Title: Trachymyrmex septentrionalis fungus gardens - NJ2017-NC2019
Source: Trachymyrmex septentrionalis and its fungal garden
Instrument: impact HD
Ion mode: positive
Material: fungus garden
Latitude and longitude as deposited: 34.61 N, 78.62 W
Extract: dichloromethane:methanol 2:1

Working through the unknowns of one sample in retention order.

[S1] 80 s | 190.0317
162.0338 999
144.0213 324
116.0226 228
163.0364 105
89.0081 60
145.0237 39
Probably not a sample metabolite as such: calcium adduct ion, CaC6H13NOCl+.

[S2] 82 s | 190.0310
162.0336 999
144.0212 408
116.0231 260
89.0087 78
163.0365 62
Probably not a sample metabolite as such: calcium adduct ion, CaC6H13NOCl+.

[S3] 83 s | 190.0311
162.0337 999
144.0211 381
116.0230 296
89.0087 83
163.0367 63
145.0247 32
Probably not a sample metabolite as such: calcium adduct ion, CaC6H13NOCl+.

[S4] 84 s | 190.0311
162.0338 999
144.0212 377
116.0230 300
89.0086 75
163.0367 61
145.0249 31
Probably not a sample metabolite as such: calcium adduct ion, CaC6H13NOCl+.

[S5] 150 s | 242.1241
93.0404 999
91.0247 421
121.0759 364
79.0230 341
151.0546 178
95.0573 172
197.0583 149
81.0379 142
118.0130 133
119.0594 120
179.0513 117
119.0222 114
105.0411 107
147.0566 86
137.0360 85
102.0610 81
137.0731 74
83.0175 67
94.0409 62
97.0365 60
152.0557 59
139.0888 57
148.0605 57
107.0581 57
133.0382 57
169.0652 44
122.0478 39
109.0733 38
Formula: undetermined. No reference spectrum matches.

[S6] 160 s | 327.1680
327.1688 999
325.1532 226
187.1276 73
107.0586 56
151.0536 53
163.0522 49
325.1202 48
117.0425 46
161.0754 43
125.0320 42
Tentative composition C17H24N2NaO3+. A better scan would help confirm this.

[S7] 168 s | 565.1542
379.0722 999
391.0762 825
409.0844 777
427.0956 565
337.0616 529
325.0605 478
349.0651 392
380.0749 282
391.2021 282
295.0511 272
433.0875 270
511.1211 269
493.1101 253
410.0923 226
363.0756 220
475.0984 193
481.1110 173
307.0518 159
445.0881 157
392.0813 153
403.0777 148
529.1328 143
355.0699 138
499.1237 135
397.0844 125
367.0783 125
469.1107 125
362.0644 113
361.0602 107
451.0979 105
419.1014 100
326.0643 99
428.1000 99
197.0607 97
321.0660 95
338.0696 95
Mass differences fit 2 H2O to 529.1328, 3 H2O to 511.1211. Formula: undetermined. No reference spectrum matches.

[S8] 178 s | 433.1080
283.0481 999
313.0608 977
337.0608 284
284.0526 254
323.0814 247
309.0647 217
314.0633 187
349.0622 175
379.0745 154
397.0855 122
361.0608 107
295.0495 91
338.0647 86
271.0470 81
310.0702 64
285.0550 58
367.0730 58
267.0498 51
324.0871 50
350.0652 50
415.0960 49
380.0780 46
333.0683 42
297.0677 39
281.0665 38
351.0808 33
Mass differences fit 2 H2O to 397.0855, 3 H2O to 379.0745. Formula: undetermined. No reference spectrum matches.

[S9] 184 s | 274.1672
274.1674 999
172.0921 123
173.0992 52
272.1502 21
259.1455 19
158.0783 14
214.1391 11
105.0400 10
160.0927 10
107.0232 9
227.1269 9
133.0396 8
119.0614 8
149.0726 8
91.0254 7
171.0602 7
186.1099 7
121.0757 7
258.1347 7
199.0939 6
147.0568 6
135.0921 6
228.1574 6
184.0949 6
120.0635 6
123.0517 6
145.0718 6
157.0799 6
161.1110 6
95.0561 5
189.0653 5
Low-mass fragments fit 135.0921 C8H11N2+, 121.0757 C7H9N2+. Formula: undetermined. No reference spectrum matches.

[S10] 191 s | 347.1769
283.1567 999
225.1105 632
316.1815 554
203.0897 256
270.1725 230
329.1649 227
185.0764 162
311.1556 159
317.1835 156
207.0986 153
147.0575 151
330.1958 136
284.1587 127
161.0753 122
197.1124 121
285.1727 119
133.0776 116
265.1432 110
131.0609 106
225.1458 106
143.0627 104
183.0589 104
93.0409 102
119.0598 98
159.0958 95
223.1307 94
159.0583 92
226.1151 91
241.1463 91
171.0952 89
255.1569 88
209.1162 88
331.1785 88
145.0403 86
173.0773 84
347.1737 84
Tentative composition C22H23N2O2+. This ion alone may not settle the call. Much of the strong signal is not assigned to this ion.

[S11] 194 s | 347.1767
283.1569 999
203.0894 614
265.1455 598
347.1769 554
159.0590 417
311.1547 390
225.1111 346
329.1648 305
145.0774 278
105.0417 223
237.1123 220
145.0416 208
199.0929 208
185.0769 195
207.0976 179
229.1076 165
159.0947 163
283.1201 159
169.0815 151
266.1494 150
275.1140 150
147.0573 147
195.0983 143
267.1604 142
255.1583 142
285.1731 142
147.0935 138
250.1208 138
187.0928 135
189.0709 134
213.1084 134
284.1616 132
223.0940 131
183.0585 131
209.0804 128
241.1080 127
Tentative composition C22H23N2O2+. This ion alone may not settle the call. Much of the strong signal is not assigned to this ion.

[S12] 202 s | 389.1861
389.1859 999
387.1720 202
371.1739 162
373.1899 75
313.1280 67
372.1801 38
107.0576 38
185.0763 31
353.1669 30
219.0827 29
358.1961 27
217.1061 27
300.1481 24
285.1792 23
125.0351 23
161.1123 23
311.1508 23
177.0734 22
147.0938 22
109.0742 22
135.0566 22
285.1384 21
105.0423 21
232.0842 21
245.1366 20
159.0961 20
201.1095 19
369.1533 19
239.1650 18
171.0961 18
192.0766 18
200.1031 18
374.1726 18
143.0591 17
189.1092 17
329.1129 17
Tentative composition C24H25N2O3+. A better scan would help confirm this.

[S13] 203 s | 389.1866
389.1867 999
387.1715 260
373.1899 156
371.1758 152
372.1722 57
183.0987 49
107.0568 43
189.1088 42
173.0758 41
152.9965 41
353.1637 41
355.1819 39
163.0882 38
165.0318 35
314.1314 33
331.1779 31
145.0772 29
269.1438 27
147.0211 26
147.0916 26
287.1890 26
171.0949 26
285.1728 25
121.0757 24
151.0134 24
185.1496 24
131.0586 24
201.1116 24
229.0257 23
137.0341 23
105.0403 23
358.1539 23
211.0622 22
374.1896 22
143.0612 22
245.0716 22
Tentative composition C24H25N2O3+.

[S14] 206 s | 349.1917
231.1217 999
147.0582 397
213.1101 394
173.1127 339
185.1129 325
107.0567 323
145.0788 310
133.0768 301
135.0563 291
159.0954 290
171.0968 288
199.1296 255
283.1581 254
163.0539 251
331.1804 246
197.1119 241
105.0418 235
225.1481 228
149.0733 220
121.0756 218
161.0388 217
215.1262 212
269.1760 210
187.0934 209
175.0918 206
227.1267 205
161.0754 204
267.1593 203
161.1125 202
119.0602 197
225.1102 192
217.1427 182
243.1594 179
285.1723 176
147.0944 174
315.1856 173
Tentative composition C22H25N2O2+. This ion alone may not settle the call. Much of the strong signal is not assigned to this ion.

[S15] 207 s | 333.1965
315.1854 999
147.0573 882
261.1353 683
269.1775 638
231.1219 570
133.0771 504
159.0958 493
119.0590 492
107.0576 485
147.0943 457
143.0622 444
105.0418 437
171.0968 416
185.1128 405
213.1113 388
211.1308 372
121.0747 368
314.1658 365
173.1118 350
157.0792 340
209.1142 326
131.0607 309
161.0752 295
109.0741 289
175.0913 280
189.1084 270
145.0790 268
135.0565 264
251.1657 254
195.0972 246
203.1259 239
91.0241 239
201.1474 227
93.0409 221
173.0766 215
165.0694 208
Mass differences fit H2O to 315.1854. Low-mass fragments fit 131.0607 C8H7N2+. Formula: undetermined. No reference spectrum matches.

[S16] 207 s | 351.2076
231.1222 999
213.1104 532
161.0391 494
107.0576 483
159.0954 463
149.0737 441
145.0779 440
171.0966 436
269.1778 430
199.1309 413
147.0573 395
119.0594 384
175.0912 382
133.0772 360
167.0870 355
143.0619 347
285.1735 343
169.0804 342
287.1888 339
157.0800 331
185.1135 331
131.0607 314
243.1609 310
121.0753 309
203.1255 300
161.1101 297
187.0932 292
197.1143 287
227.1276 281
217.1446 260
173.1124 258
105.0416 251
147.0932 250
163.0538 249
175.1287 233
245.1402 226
Low-mass fragments fit 131.0607 C8H7N2+. Formula: undetermined. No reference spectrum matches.
